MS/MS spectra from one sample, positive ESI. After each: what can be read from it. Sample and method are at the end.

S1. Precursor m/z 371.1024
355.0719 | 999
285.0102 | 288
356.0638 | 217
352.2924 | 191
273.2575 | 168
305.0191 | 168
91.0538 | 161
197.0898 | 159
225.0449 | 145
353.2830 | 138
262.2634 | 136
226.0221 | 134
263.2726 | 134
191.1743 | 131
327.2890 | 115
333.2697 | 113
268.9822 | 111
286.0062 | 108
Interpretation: Precursor loses C6H10O4 to 225.0449. Fragments with one fitting formula: 91.0538 C7H7+. Elutes at 7.5 min.

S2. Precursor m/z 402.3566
402.3577 | 999 = precursor
283.2624 | 865 = C18H35O2+ loss of C5H13NO2
284.2661 | 178
Interpretation: [M]+ of C23H48NO4; probably 2-hexadecanoyloxyethyl-bis(2-hydroxyethyl)-methylazanium, CCCCCCCCCCCCCCCC(=O)OCC[N+](C)(CCO)CCO or a near isomer. Estimated probability 0.70. Elutes at 6.0 min.
Structure candidates, most likely first: 0.70 2-hexadecanoyloxyethyl-bis(2-hydroxyethyl)-methylazanium, CCCCCCCCCCCCCCCC(=O)OCC[N+](C)(CCO)CCO as [M]+; 0.03 2-[2-[2-(methylamino)ethoxy]ethoxy]ethyl hexadecanoate, CCCCCCCCCCCCCCCC(=O)OCCOCCOCCNC as [M+H]+; 0.27 other

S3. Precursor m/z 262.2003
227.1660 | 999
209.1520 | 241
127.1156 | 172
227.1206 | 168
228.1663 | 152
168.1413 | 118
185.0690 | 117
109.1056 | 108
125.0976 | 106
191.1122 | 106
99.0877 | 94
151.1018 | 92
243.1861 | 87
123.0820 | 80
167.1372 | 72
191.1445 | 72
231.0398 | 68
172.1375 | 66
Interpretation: Ion formula C13H28NO4+; adduct and structure open. This scan alone may not settle the call. Elutes at 3.1 min.

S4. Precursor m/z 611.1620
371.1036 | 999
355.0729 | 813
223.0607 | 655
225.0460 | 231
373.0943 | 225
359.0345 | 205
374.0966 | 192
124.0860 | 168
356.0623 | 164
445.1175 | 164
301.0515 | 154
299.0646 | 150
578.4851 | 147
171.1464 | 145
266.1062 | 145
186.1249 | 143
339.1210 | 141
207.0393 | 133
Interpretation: Best ion formula, uncertain: C27H31O16+. Another ion of the same compound would help confirm this. Elutes at 8.0 min.

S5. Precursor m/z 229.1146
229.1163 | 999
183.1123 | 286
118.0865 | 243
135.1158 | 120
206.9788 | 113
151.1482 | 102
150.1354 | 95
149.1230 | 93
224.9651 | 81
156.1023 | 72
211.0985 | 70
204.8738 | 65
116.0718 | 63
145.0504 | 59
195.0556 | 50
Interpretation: Fragments with one fitting formula: 151.1482 C11H19+, 118.0865 C5H12NO2+. Elutes at 1.8 min.

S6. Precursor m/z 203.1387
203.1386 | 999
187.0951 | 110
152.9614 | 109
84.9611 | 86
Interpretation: Best ion formula, uncertain: C9H19N2O3+. Elutes at 2.5 min.

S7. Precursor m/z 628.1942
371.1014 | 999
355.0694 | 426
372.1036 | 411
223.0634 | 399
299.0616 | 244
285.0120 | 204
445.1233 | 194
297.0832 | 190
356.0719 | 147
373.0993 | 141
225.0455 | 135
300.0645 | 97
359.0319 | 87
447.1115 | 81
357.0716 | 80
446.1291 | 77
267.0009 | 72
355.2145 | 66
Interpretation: Reads as siloxane background ion. Estimated probability 0.95. Elutes at 8.0 min.

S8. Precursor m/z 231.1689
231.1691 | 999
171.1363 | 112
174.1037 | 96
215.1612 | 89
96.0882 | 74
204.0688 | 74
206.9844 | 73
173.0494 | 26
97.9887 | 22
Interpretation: Best ion formula, uncertain: C11H23N2O3+. This scan alone may not settle the call. Elutes at 3.4 min.

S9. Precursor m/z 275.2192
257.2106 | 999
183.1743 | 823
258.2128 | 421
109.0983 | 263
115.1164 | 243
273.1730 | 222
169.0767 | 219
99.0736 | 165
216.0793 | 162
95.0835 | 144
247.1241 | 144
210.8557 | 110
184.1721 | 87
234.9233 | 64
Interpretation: Ion formula C15H31O4+; adduct and structure open. This scan alone may not settle the call. Elutes at 5.8 min.

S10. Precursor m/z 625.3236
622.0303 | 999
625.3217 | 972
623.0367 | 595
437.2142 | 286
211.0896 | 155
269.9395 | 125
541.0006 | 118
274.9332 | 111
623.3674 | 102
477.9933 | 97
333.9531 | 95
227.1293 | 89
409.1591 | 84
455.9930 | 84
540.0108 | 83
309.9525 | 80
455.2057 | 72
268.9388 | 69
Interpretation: Best ion formula, uncertain: C30H50NaO12+. This scan alone may not settle the call. Some main peaks are unassigned, so the spectrum may be mixed. Elutes at 5.3 min.

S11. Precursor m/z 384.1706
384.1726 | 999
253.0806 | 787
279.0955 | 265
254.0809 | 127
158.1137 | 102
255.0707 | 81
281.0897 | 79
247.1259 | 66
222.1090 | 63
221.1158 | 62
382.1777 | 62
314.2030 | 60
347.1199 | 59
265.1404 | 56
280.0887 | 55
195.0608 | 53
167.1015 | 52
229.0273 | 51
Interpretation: Best ion formula, uncertain: C21H23FN3O3+. Elutes at 3.5 min.

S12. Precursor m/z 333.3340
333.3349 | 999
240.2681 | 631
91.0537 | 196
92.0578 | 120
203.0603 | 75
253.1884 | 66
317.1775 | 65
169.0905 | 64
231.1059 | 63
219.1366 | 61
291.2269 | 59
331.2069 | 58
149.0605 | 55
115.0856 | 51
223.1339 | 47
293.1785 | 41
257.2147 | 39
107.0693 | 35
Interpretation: [M]+ of C23H42N; probably Benzyl-dimethyl-tetradecylammonium, CCCCCCCCCCCCCC[N+](C)(C)Cc1ccccc1 or a near isomer. Likely class: Benzene and substituted derivatives. The selected precursor is its M+1 isotope peak. Estimated probability 0.80. Elutes at 6.1 min.

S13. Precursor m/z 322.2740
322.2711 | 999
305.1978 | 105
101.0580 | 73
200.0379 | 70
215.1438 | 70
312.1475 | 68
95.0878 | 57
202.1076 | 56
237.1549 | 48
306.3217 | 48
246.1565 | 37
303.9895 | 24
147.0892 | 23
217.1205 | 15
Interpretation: Ion formula C20H36NO2+; adduct and structure open. Elutes at 5.0 min.

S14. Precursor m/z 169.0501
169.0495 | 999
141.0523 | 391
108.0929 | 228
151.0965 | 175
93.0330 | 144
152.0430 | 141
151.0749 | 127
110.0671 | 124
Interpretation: Ion formula C8H9O4+; adduct and structure open. This scan alone may not settle the call. Elutes at 2.3 min.

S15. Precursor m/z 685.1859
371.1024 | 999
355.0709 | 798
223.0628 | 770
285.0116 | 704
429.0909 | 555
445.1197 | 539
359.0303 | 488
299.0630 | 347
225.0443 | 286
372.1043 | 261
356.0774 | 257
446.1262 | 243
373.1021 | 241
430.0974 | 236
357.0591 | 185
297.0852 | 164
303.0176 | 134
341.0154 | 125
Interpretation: Reads as siloxane background ion. Estimated probability 0.95. Elutes at 8.5 min.

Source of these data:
Organism: Homo sapiens
MS platform: maXis
Preparation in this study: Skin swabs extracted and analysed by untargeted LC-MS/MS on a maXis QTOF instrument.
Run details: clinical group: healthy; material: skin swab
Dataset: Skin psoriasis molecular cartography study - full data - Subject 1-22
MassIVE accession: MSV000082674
